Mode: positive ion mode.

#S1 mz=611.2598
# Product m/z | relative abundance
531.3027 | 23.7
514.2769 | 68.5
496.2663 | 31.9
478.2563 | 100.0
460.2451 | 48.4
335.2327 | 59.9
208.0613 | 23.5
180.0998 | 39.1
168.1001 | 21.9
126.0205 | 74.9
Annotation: Losses from the precursor: SO3 to 531.3027. Retention 5.6 min.

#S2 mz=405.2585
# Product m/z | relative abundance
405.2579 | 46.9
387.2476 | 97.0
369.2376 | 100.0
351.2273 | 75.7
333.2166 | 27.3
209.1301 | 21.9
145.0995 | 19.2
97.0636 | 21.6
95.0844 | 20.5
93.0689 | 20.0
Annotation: Losses from the precursor: H2O to 387.2476, 2 H2O to 369.2376, 3 H2O to 351.2273. Ranked ion formulas (unconfirmed): C19H37N2O7+ (score 0.70, explains 53%). The first would be C19H36N2O7 as [M+H]+. Retention 5.6 min.

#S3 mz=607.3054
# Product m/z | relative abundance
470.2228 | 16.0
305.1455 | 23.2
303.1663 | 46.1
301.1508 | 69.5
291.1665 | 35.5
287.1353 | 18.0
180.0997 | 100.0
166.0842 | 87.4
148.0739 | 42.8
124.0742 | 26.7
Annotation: No confident match or formula. Retention 5.6 min.

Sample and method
Source: Mus musculus
MS platform: Q Exactive
Study: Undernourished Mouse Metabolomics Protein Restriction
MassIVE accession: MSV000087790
